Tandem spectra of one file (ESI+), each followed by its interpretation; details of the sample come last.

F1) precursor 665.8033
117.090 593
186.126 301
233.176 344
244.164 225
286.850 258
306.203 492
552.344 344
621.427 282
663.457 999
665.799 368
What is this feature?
Reads as inorganic or metal-containing ion. This scan alone may not settle the call. Confidence 0.78. tR 592 s.

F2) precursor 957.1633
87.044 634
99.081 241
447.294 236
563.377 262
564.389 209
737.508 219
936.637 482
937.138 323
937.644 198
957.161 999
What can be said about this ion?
By mass alone: 99.081 C6H11O+, 87.044 C4H7O2+. tR 593 s.

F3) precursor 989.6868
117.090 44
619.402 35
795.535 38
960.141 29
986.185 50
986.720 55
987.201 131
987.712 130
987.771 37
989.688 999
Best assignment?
Not annotated. tR 594 s.

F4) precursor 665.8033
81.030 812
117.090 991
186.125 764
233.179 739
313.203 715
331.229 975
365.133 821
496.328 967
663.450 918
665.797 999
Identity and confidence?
Reads as inorganic or metal-containing ion. This scan alone may not settle the call. Confidence 0.78. tR 594 s.

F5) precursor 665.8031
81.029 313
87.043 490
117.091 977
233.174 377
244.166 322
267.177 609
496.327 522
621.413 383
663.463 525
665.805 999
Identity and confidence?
Reads as inorganic or metal-containing ion. This scan alone may not settle the call. Confidence 0.78. tR 595 s.

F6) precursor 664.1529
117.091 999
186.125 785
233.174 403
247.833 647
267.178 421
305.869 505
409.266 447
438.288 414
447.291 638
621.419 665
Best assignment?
By mass alone: 117.091 C6H13O2+. tR 597 s.

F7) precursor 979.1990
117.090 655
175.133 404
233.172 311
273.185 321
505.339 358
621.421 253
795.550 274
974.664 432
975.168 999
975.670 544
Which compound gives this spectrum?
No confident match or formula. tR 599 s.

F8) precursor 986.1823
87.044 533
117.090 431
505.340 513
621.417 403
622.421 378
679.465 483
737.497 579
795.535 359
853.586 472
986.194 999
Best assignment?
By mass alone: 87.044 C4H7O2+. tR 600 s.

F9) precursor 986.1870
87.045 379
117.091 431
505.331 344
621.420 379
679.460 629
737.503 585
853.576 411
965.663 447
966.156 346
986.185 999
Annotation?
By mass alone: 87.045 C4H7O2+. tR 601 s.

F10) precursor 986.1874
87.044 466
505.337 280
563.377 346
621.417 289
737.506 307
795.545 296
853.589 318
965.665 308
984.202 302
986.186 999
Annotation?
By mass alone: 87.044 C4H7O2+. tR 603 s.

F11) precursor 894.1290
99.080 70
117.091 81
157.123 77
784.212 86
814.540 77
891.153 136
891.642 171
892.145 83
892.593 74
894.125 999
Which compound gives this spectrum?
By mass alone: 157.123 C9H17O2+, 117.091 C6H13O2+. tR 604 s.

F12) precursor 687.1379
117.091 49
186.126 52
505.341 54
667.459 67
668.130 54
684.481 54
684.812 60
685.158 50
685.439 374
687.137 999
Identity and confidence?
By mass alone: 117.091 C6H13O2+. tR 609 s.

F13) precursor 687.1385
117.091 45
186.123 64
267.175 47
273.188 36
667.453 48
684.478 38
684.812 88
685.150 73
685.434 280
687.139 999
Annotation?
By mass alone: 117.091 C6H13O2+. tR 610 s.

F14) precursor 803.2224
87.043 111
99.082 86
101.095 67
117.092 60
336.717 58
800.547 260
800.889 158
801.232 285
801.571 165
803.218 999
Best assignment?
By mass alone: 117.092 C6H13O2+, 87.043 C4H7O2+. tR 613 s.

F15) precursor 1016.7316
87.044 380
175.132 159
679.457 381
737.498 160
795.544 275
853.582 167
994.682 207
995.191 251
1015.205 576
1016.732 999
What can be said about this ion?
By mass alone: 87.044 C4H7O2+. tR 614 s.

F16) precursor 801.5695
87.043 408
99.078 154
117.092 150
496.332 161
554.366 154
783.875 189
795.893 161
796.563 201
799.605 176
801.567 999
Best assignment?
By mass alone: 87.043 C4H7O2+. tR 614 s.

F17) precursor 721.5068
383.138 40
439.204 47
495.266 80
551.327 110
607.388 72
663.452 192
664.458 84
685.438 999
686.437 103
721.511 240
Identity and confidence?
Ion formula probably C44H70N2O4P+. Another ion of the same compound would help confirm this. Some main peaks are unassigned, so the spectrum may be mixed. tR 615 s.

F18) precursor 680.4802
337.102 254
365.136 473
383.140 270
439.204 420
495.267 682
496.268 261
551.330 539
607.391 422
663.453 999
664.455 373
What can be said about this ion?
Likely Tris(2,4-di-tert-butylphenyl)phosphate, CC(C)(C)c1ccc(OP(=O)(Oc2ccc(C(C)(C)C)cc2C(C)(C)C)Oc2ccc(C(C)(C)C)cc2C(C)(C)C)c(C(C)(C)C)c1 (C42H63O4P, [M+NH4]+). tR 615 s.

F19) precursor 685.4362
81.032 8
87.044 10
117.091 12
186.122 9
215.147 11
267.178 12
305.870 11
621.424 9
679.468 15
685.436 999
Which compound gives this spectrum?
Ion formula probably C42H63NaO4P+. Another ion of the same compound would help confirm this. tR 616 s.

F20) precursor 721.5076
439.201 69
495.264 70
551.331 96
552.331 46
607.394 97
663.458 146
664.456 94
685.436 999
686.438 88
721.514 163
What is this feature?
Ion formula probably C44H70N2O4P+. Another ion of the same compound would help confirm this. Some main peaks are unassigned, so the spectrum may be mixed. tR 616 s.

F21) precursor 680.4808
365.135 285
383.140 181 C22H24O4P+
439.204 326 C26H32O4P+
495.267 589 C30H40O4P+
551.330 502 C34H48O4P+
552.334 222
607.392 371 C38H56O4P+ (C4H11N lost)
608.392 195
663.453 999 C42H64O4P+ (NH3 lost)
664.460 557 C42H65O4P+•
What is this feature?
Likely Tris(2,4-di-tert-butylphenyl)phosphate, CC(C)(C)c1ccc(OP(=O)(Oc2ccc(C(C)(C)C)cc2C(C)(C)C)Oc2ccc(C(C)(C)C)cc2C(C)(C)C)c(C(C)(C)C)c1 (C42H63O4P, [M+NH4]+). Likely class: Organic phosphoric acids and derivatives. Confidence 0.78. tR 616 s.
Chance of each structure for C42H63O4P [M+NH4]+: Tris(2,4-di-tert-butylphenyl)phosphate, CC(C)(C)c1ccc(OP(=O)(Oc2ccc(C(C)(C)C)cc2C(C)(C)C)Oc2ccc(C(C)(C)C)cc2C(C)(C)C)c(C(C)(C)C)c1, p=78% | other, p=22%

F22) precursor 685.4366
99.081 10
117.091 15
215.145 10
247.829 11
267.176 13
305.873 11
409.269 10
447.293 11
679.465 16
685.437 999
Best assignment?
Ion formula probably C42H63NaO4P+. Another ion of the same compound would help confirm this. tR 617 s.

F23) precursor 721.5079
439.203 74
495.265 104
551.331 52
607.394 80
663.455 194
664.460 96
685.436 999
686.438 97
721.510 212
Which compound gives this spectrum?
Ion formula probably C44H70N2O4P+. Another ion of the same compound would help confirm this. Some main peaks are unassigned, so the spectrum may be mixed. tR 617 s.

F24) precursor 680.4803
337.105 220
365.135 379
383.141 247 C22H24O4P+
439.205 292 C26H32O4P+
495.266 492 C30H40O4P+
551.329 454 C34H48O4P+
552.328 215
607.391 347 C38H56O4P+ (C4H11N lost)
663.452 999 C42H64O4P+ (NH3 lost)
664.459 469 C42H65O4P+•
What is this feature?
Likely Tris(2,4-di-tert-butylphenyl)phosphate, CC(C)(C)c1ccc(OP(=O)(Oc2ccc(C(C)(C)C)cc2C(C)(C)C)Oc2ccc(C(C)(C)C)cc2C(C)(C)C)c(C(C)(C)C)c1 (C42H63O4P, [M+NH4]+). Likely class: Organic phosphoric acids and derivatives. Confidence 0.76. tR 617 s.
Chance of each structure for C42H63O4P [M+NH4]+: Tris(2,4-di-tert-butylphenyl)phosphate, CC(C)(C)c1ccc(OP(=O)(Oc2ccc(C(C)(C)C)cc2C(C)(C)C)Oc2ccc(C(C)(C)C)cc2C(C)(C)C)c(C(C)(C)C)c1, p=76% | other, p=24%

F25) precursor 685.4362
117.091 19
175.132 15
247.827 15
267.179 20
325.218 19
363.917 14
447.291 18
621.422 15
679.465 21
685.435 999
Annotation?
Ion formula probably C42H63NaO4P+. Another ion of the same compound would help confirm this. tR 618 s.

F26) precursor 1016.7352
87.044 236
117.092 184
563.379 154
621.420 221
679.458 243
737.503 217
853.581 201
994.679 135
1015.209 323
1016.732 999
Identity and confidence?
By mass alone: 87.044 C4H7O2+. tR 618 s.

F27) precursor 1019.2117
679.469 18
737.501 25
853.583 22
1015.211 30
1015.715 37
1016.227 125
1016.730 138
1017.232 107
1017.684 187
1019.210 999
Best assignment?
Unassigned. tR 619 s.

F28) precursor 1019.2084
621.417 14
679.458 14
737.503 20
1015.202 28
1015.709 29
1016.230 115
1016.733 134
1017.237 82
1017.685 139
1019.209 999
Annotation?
Unassigned. tR 619 s.

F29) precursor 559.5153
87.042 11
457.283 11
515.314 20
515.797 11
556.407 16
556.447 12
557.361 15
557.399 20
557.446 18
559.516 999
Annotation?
Composition C34H68N2NaO2+; not identified further. Another ion of the same compound would help confirm this. tR 624 s.

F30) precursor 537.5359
281.296 178 C18H37N2+
282.279 999 C18H36NO+
283.281 211
299.305 199 C18H39N2O+
300.308 36
537.534 330 precursor
Identity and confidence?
[M+H]+ of C34H68N2O2; a weak lead is N-[2-(hexadecanoylamino)ethyl]hexadecanamide, CCCCCCCCCCCCCCCC(=O)NCCNC(=O)CCCCCCCCCCCCCCC or something close to it. This scan alone may not settle the call. Confidence 0.70. tR 625 s.
Chance of each structure for C34H68N2O2 [M+H]+: N-[2-(hexadecanoylamino)ethyl]hexadecanamide, CCCCCCCCCCCCCCCC(=O)NCCNC(=O)CCCCCCCCCCCCCCC, p=70% | other, p=30%

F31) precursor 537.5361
281.295 195 C18H37N2+
282.279 999 C18H36NO+
283.282 223
299.307 223 C18H39N2O+
300.313 33
537.535 456 precursor
Which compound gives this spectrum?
[M+H]+ of C34H68N2O2; a weak lead is N-[2-(hexadecanoylamino)ethyl]hexadecanamide, CCCCCCCCCCCCCCCC(=O)NCCNC(=O)CCCCCCCCCCCCCCC or something close to it. Likely class: Fatty Acyls. Confidence 0.68. tR 626 s.
Chance of each structure for C34H68N2O2 [M+H]+: N-[2-(hexadecanoylamino)ethyl]hexadecanamide, CCCCCCCCCCCCCCCC(=O)NCCNC(=O)CCCCCCCCCCCCCCC, p=68% | other, p=32%

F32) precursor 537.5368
281.295 162 C18H37N2+
282.279 999 C18H36NO+
283.283 225
284.286 45
299.306 201 C18H39N2O+
300.309 51
537.535 811 precursor
Annotation?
[M+H]+ of C34H68N2O2; a weak lead is N-[2-(hexadecanoylamino)ethyl]hexadecanamide, CCCCCCCCCCCCCCCC(=O)NCCNC(=O)CCCCCCCCCCCCCCC or something close to it. Likely class: Fatty Acyls. Confidence 0.68. tR 627 s.
Chance of each structure for C34H68N2O2 [M+H]+: N-[2-(hexadecanoylamino)ethyl]hexadecanamide, CCCCCCCCCCCCCCCC(=O)NCCNC(=O)CCCCCCCCCCCCCCC, p=68% | other, p=32%

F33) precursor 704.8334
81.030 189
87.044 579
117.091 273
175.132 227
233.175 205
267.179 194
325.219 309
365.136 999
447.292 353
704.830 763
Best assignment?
By mass alone: 87.044 C4H7O2+. tR 628 s.

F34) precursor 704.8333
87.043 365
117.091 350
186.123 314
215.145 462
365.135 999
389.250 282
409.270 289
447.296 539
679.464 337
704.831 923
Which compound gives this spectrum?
By mass alone: 117.091 C6H13O2+, 87.043 C4H7O2+. tR 629 s.

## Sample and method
Source: Homo sapiens
Mass spectrometer: maXis
This injection: material: feces
Title: Danone fermentation study
